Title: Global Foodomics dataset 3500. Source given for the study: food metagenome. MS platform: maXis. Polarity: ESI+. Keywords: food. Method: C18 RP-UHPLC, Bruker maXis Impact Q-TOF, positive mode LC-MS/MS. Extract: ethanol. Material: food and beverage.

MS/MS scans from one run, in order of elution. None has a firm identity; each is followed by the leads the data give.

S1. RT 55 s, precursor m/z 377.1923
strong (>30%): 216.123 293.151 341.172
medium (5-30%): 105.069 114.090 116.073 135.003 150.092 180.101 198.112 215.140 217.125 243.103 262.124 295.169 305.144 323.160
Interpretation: Ion formula C16H29N2O8+; adduct and structure open. This scan alone may not settle the call.

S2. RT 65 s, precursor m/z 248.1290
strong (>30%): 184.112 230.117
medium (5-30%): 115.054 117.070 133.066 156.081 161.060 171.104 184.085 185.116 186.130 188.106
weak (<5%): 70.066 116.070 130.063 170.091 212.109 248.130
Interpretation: Likely formula C14H17NO3 ([M+H]+, ion C14H18NO3+).
Fragment ions: 248.130 C14H18NO3+ precursor; 184.112 C13H14N+ loss of CH2O2 + H2O; 161.060 C10H9O2+ loss of C4H9NO; 156.081 C11H10N+ loss of C3H8O3; 133.066 C9H9O+ loss of C5H9NO2; 117.070 C9H9+ loss of C5H9NO3; 115.054 C9H7+ loss of C5H11NO3

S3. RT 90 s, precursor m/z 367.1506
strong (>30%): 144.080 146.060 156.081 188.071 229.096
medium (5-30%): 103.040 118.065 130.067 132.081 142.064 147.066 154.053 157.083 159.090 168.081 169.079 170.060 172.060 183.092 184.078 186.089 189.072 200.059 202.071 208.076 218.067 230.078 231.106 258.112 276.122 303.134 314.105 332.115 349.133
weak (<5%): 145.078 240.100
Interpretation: [M+H]+ of C17H22N2O7, probably 1-beta-D-Glucopyranosyl-L-tryptophan, NC(Cc1cn(C2OC(CO)C(O)C(O)C2O)c2ccccc12)C(=O)O. Likely class: Nucleoside and nucleotide analogues.
Structure candidates for C17H22N2O7 [M+H]+, most likely first: 1-beta-D-Glucopyranosyl-L-tryptophan, NC(Cc1cn(C2OC(CO)C(O)C(O)C2O)c2ccccc12)C(=O)O 0.71; Tryptophan 2-C-mannoside, NC(Cc1c(C2OC(CO)C(O)C(O)C2O)[nH]c2ccccc12)C(=O)O 0.09; not listed 0.20
Fragment ions: 332.115 C17H18NO6+ loss of H2O + NH3; 303.134 C16H19N2O4+ loss of CH2O2 + H2O; 258.112 C15H16NO3+ loss of C2H7NO4; 218.067 C8H12NO6+ loss of C9H11NO; 208.076 C14H10NO+ loss of C3H13NO6; 202.071 C8H12NO5+ loss of C9H11NO2; 188.071 C11H10NO2+ loss of C6H13NO5; 183.092 C12H11N2+ loss of C5H12O7; 172.060 C7H10NO4+ loss of C10H13NO3; 170.060 C11H8NO+ loss of C6H15NO6; 168.081 C12H10N+ loss of C5H13NO7; 156.081 C11H10N+; 146.060 C9H8NO+; 132.081 C9H10N+; 118.065 C8H8N+; 103.040 C4H7O3+

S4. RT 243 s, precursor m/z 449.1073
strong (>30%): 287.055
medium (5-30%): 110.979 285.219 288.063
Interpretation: Tentative composition C21H21O11+.
Structure candidates for C21H20O11 [M+H]+, most likely first: Luteolin-7-glucoside, O=c1cc(-c2ccc(O)c(O)c2)oc2cc(OC3OC(CO)C(O)C(O)C3O)cc(O)c12 0.27; Cyanidin 3-Galactoside, [O-]c1cc(-c2[o+]c3cc(O)cc(O)c3cc2OC2OC(CO)C(O)C(O)C2O)ccc1O 0.04; not listed 0.69
Fragment ions: 287.055 C15H11O6+ loss of C6H10O5

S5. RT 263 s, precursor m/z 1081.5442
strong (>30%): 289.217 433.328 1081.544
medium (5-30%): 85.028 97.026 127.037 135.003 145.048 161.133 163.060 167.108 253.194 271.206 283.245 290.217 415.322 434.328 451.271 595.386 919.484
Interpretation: Low-mass fragments fit 167.108 C10H15O2+, 161.133 C12H17+, 85.028 C4H5O2+. No formula scored well. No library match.

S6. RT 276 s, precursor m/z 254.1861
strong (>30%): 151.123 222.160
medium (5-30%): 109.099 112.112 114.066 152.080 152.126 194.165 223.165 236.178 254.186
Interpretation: Likely formula C13H23N3O2 ([M+H]+, ion C13H24N3O2+).
Fragment ions: 254.186 C13H24N3O2+ precursor; 222.160 C12H20N3O+ loss of CH4O; 151.123 C9H15N2+ loss of C4H9NO2; 114.066 C4H8N3O+ loss of C9H16O; 112.112 C7H14N+ loss of C6H10N2O2

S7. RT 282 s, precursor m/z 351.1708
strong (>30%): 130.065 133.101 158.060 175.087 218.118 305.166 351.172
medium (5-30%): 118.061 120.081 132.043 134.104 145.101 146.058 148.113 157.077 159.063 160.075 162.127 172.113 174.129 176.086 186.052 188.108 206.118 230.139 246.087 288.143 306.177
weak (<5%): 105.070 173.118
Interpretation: Likely formula C21H22N2O3 ([M+H]+, ion C21H23N2O3+).
Fragment ions: 351.172 C21H23N2O3+ precursor; 305.166 C20H21N2O+ loss of CH2O2; 218.118 C13H16NO2+ loss of C8H7NO; 206.118 C12H16NO2+ loss of C9H7NO; 188.108 C12H14NO+ loss of C9H9NO2; 175.087 C10H11N2O+ loss of C11H12O2; 174.129 C12H16N+ loss of C9H7NO3; 172.113 C12H14N+ loss of C9H9NO3; 158.060 C10H8NO+ loss of C11H15NO2; 157.077 C10H9N2+ loss of C11H14O3; 148.113 C10H14N+; 145.101 C11H13+; 133.101 C10H13+; 130.065 C9H8N+; 120.081 C8H10N+; 105.070 C8H9+

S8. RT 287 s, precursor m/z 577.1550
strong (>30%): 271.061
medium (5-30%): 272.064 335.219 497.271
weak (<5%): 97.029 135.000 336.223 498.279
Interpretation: Tentative composition C27H29O14+.
Structure candidates for C27H28O14 [M+H]+, most likely first: Chamaemeloside, CC(O)(CC(=O)O)CC(=O)OCC1OC(Oc2cc(O)c3c(=O)cc(-c4ccc(O)cc4)oc3c2)C(O)C(O)C1O 0.38; not listed 0.62
Fragment ions: 271.061 C15H11O5+

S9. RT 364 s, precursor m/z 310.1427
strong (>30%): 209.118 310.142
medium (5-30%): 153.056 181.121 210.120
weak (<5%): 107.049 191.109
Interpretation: Tentative composition C17H21NNaO3+. This scan alone may not settle the call.
Fragment ions: 310.142 C17H21NNaO3+ precursor; 209.118 C12H17O3+ loss of C5H4NNa; 153.056 C9H8NNa+•; 107.049 C7H7O+

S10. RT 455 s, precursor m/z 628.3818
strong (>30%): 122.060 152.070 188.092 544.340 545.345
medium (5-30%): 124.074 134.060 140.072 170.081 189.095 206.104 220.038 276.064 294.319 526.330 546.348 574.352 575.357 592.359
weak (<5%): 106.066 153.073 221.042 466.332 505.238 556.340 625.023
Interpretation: Low-mass fragments fit 170.081 C8H12NO3+, 122.060 C7H8NO+. No formula scored well. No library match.

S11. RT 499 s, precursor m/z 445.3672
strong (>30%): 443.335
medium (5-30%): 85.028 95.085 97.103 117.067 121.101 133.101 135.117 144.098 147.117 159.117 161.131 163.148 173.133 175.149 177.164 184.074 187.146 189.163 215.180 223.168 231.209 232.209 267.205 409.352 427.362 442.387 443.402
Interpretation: Low-mass fragments fit 173.133 C13H17+, 163.148 C12H19+, 147.117 C11H15+, 135.117 C10H15+, 121.101 C9H13+. No formula scored well. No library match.

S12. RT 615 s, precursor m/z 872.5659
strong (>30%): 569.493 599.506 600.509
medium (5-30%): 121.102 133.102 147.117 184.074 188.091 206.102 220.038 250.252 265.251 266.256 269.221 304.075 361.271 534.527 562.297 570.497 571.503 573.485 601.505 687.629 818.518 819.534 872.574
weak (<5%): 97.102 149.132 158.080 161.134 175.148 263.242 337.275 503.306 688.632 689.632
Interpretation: Low-mass fragments fit 147.117 C11H15+, 133.102 C10H13+, 121.102 C9H13+. No formula scored well. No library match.

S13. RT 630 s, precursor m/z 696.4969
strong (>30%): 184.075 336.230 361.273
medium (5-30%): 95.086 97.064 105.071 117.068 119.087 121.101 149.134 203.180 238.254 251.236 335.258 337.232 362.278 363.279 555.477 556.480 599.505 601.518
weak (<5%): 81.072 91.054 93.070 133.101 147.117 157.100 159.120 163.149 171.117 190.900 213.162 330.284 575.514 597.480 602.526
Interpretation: Ion formula C39H71NO7P+; adduct and structure open.

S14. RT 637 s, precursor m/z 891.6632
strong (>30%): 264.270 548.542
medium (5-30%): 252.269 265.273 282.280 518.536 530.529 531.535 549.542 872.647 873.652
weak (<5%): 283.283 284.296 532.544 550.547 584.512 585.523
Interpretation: A weak lead: Hex2Cer 36:1;O2, C48H91NO13, [M+H]+. The selected precursor is its M+1 isotope peak.

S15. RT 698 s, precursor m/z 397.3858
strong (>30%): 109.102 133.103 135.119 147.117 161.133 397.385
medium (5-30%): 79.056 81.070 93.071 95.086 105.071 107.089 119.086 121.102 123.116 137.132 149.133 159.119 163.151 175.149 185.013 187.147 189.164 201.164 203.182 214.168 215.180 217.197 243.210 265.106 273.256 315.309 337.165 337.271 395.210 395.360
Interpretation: Low-mass fragments fit 161.133 C12H17+, 149.133 C11H17+, 147.117 C11H15+, 121.102 C9H13+, 119.086 C9H11+, 105.071 C8H9+, 95.086 C7H11+, 81.070 C6H9+. No formula scored well. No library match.

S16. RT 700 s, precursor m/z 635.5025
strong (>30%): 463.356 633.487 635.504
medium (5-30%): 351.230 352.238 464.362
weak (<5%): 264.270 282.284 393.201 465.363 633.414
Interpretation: Tentative composition C40H68NaO4+.
Fragment ions: 635.504 C40H68NaO4+ precursor; 463.356 C30H48NaO2+ loss of C10H20O2; 352.238 C22H33NaO2+•; 351.230 C22H32NaO2+

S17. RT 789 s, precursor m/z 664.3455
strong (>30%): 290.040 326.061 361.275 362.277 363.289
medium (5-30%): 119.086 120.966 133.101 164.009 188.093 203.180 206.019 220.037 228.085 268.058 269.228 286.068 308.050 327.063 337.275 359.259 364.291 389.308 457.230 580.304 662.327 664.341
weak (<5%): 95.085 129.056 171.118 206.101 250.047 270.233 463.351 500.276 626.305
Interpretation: Low-mass fragments fit 133.101 C10H13+, 119.086 C9H11+. Ranked ion formulas (unconfirmed): C34H54N3O6S2+, score 0.11. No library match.
